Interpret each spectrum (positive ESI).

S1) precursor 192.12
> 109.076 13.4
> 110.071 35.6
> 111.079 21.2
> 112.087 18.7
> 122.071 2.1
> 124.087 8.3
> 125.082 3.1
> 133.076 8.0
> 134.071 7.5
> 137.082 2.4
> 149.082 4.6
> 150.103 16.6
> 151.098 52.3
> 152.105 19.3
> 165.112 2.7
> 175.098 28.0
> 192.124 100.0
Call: Fragments with one fitting formula: 125.082 C5H9N4+, 124.087 C6H10N3+. Observed at 11.3 min.

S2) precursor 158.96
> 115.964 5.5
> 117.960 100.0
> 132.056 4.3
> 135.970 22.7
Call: Likely inorganic or metal-containing ion. A better scan would help confirm this. Confidence 0.78. Observed at 11.3 min.

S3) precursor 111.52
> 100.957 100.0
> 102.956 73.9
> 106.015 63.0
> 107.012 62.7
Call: Likely inorganic or metal-containing ion. A better scan would help confirm this. Confidence 0.78. Observed at 11.3 min.

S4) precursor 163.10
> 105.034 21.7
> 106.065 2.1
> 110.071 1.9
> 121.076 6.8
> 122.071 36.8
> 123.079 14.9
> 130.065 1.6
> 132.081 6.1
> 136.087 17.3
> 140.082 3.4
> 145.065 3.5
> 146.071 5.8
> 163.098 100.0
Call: Fragments with one fitting formula: 132.081 C9H10N+, 121.076 C7H9N2+, 106.065 C7H8N+. Observed at 11.3 min.

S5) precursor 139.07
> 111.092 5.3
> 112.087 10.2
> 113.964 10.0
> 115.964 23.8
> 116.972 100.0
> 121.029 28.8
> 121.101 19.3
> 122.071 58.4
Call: No confident match or formula. Observed at 11.3 min.

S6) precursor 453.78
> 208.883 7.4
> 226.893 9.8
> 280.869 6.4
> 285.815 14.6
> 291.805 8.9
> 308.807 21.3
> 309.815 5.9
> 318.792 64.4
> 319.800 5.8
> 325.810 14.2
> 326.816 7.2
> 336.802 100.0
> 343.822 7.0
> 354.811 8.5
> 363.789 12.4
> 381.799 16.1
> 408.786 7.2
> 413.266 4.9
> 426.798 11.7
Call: Likely inorganic or metal-containing ion. Confidence 0.80. Observed at 11.3 min.

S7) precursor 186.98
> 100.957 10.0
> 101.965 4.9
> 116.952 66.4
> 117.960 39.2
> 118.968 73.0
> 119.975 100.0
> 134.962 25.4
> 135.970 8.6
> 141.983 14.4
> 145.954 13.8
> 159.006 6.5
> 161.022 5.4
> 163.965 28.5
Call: Likely inorganic or metal-containing ion. Confidence 0.80. Observed at 11.3 min.

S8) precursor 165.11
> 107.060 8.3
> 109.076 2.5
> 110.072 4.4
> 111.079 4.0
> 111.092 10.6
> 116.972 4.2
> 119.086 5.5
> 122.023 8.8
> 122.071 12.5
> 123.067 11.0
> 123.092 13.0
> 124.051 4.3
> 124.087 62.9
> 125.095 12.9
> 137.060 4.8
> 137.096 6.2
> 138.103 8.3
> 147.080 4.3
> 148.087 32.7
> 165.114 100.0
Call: Fragments with one fitting formula: 111.092 C6H11N2+. Observed at 11.3 min.

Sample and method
MS platform: qExactive
Study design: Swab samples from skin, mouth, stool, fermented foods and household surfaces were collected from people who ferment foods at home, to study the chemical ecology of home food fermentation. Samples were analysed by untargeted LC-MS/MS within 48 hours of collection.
Run type: blank
Method: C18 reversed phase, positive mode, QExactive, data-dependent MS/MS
Data set: Fermentation Festival Samples GNPS
Keywords: Fermentation
Accession: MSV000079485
